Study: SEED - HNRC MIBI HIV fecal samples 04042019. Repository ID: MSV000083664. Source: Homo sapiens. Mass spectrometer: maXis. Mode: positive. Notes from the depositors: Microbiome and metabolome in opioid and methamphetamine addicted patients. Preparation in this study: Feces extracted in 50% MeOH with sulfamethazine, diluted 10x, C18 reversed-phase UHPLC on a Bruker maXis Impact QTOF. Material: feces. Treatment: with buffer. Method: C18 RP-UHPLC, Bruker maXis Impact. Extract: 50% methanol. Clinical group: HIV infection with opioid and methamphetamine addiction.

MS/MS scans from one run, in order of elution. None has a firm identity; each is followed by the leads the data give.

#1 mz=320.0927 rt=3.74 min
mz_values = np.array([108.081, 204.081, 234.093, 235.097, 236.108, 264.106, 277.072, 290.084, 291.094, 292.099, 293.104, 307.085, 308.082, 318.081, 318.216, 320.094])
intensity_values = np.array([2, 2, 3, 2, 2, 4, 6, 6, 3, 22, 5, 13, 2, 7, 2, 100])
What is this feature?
Mass differences fit CO to 292.099, CH2O to 290.084, C3H2O3 to 234.093. Peaks explained: 292.099 C18H14NO3+, 290.084 C18H12NO3+, 234.093 C16H12NO+. [M]+ of C19H14NO4; a weak lead is Coptisine, c1c2c(cc3c1OCO3)-c1cc3ccc4c(c3c[n+]1CC2)OCO4 or something close to it. Estimated probability 0.60.
Ranked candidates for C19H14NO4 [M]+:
  Coptisine, c1c2c(cc3c1OCO3)-c1cc3ccc4c(c3c[n+]1CC2)OCO4, p=0.21
  Pseudocoptisine, c1c2c(cc3c1OCO3)-c1cc3cc4c(cc3c[n+]1CC2)OCO4, p=0.05
  c1c2c(cc3c1OCO3)-[n+]1cc3c4c(ccc3cc1CC2)OCO4, p=0.04
  other, p=0.70

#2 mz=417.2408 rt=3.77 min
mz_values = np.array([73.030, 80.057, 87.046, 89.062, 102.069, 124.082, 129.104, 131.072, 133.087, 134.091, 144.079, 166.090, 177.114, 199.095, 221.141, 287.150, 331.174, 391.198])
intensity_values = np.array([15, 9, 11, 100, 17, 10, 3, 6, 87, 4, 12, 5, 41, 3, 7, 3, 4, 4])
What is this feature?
Reads as magnesium adduct ion (MgC13H37N4O9+). Estimated probability 0.59.

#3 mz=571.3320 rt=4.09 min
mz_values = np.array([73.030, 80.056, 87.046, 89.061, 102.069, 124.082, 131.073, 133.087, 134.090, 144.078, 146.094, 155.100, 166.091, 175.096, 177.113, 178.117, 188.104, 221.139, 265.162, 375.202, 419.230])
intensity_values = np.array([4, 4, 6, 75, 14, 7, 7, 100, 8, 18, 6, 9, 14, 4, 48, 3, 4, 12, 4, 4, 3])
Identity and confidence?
Low-mass fragments fit 133.087 C6H13O3+, 89.061 C4H9O2+, 87.046 C4H7O2+. Often a marker: 133.087 (polyethylene glycol unit), 89.061 (polyethylene glycol unit); isomers are possible.

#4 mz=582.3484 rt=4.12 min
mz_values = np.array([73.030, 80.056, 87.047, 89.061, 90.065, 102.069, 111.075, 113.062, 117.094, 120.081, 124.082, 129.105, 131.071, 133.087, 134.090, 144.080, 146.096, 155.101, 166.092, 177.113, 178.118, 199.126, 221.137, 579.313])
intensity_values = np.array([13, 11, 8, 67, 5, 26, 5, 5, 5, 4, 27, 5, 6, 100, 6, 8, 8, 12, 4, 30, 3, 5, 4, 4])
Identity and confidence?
Low-mass fragments fit 133.087 C6H13O3+, 89.061 C4H9O2+. Often a marker: 133.087 (polyethylene glycol unit), 89.061 (polyethylene glycol unit); isomers are possible.

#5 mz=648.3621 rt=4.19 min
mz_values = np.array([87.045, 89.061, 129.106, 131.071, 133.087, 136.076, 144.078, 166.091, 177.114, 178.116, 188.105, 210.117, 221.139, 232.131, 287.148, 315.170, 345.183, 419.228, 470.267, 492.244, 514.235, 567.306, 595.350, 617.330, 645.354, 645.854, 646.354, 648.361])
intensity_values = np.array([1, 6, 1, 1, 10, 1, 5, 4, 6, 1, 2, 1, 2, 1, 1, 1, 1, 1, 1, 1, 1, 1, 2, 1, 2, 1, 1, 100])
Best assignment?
Low-mass fragments fit 89.061 C4H9O2+, 87.045 C4H7O2+. Often a marker: 89.061 (polyethylene glycol unit); isomers are possible.

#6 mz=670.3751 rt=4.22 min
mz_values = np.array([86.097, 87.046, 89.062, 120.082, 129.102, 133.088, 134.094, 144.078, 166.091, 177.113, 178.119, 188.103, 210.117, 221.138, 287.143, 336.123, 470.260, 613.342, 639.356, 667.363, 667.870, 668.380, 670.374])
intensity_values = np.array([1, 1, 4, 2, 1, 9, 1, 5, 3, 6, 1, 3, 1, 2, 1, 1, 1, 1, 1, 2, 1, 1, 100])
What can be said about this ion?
Low-mass fragments fit 133.088 C6H13O3+, 120.082 C8H10N+, 86.097 C5H12N+. Often a marker: 133.088 (polyethylene glycol unit), 120.082 (phenylalanine immonium); isomers are possible.

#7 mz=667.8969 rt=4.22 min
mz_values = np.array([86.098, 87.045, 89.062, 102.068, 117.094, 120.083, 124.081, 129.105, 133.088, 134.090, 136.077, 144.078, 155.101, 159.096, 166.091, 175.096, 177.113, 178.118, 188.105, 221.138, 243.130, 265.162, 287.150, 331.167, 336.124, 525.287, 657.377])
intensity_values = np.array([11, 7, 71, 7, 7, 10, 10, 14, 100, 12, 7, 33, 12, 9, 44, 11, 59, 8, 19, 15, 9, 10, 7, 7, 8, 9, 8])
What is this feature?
Low-mass fragments fit 133.088 C6H13O3+, 87.045 C4H7O2+. Often a marker: 133.088 (polyethylene glycol unit); isomers are possible.

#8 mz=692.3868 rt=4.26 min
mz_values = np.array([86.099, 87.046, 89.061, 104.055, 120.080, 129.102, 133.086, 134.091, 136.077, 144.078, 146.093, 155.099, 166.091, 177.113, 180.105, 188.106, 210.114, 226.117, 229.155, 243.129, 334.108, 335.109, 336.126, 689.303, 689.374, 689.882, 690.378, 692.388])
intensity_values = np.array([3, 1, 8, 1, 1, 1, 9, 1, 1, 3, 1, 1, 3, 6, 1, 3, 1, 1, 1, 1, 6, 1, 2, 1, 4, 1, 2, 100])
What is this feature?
Main product ions: 334.108 C20H16NO4+, 177.113 C8H17O4+, 133.086 C6H13O3+, 89.061 C4H9O2+. Tentative composition C33H58NO14+. Estimated probability 0.52.

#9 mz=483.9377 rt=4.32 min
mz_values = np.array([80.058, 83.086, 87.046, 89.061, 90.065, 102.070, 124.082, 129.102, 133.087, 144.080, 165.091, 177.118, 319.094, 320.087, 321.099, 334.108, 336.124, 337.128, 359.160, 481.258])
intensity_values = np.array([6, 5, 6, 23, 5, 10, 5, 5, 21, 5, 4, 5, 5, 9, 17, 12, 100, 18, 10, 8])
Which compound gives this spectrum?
Low-mass fragments fit 89.061 C4H9O2+, 83.086 C6H11+. Often a marker: 89.061 (polyethylene glycol unit); isomers are possible.

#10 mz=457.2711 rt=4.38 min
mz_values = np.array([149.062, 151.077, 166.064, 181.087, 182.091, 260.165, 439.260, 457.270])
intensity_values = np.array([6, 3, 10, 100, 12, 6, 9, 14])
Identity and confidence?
Fragments: 439.260 C26H35N2O4+, 181.087 C10H13O3+, 149.062 C9H9O2+. C26H37N2O5+; most likely C26H36N2O5 as [M+H]+. No structure assigned. Class: Benzene and substituted derivatives. Estimated probability 0.85.

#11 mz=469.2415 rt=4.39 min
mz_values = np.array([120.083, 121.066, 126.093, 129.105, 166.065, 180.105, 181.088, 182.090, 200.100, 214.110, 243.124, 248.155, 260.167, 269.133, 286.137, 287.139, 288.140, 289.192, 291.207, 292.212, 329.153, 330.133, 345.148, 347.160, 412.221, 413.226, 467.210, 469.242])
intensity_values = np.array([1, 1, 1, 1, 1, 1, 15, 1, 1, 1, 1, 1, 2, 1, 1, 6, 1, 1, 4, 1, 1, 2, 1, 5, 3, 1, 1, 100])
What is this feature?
Ion formula C22H38NaO9+; adduct and structure open. This ion alone may not settle the call.

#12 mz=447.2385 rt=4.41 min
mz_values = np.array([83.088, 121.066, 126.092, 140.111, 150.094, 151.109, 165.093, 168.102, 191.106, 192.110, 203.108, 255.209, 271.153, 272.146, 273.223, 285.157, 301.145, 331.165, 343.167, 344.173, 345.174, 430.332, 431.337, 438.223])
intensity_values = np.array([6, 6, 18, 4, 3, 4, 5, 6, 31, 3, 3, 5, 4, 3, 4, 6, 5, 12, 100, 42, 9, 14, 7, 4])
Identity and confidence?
Tentative composition C23H36NaO7+. A better scan would help confirm this.

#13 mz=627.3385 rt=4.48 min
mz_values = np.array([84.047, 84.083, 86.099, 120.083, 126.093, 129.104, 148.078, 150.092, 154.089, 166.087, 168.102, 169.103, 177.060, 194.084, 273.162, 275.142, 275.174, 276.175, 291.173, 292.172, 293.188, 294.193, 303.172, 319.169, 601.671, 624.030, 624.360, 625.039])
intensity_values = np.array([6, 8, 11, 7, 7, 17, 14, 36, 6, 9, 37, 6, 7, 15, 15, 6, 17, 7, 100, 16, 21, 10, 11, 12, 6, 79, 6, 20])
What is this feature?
Low-mass fragments fit 129.104 C6H13N2O+, 126.093 C7H12NO+, 120.083 C8H10N+.

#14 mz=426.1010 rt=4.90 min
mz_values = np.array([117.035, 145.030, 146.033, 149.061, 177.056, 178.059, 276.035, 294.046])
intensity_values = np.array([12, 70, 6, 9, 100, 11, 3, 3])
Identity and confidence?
Formula candidates: C14H24N3O8S2+ (100% of fragment height); C13H20N3O13+ (98% of fragment height).

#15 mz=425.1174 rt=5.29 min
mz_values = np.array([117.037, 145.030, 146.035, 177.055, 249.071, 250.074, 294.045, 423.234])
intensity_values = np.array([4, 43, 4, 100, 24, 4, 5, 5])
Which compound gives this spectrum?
Main product ions: 294.045 C13H12NO5S+, 177.055 C10H9O3+, 145.030 C9H5O2+, 117.037 C5H9OS+. Tentative composition C22H21N2O5S+. Estimated probability 0.50.
Ranked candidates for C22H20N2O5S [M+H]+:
  COc1cc(C=CC(=O)OCC(=O)Nc2nc(-c3ccc(C)cc3)cs2)ccc1O, p=0.25
  other, p=0.75

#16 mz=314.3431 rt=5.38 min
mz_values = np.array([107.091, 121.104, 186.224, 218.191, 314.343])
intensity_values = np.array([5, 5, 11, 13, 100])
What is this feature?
Tentative composition C20H44NO+.

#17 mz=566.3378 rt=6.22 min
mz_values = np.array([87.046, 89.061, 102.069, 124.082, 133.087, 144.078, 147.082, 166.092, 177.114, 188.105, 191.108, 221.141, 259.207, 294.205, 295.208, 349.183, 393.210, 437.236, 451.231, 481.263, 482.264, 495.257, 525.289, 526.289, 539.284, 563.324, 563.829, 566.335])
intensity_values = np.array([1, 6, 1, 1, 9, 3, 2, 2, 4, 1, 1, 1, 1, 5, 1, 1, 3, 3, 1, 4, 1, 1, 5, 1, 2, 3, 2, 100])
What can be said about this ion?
Low-mass fragments fit 133.087 C6H13O3+, 89.061 C4H9O2+. Often a marker: 133.087 (polyethylene glycol unit), 89.061 (polyethylene glycol unit); isomers are possible.

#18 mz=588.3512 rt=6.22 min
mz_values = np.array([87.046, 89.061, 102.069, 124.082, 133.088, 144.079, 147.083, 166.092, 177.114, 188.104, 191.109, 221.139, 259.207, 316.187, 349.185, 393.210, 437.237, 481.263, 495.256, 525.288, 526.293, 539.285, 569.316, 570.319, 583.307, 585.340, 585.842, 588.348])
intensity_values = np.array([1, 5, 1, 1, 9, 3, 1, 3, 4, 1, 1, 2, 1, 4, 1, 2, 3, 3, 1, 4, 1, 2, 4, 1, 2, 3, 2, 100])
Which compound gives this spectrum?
Low-mass fragments fit 133.088 C6H13O3+, 89.061 C4H9O2+. Often a marker: 133.088 (polyethylene glycol unit), 89.061 (polyethylene glycol unit); isomers are possible.

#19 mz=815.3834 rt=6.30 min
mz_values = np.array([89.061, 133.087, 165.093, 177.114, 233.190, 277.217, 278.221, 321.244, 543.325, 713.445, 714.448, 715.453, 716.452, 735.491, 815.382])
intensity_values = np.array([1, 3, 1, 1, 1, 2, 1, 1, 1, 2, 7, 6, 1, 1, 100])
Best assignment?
Low-mass fragments fit 165.093 C10H13O2+, 89.061 C4H9O2+.
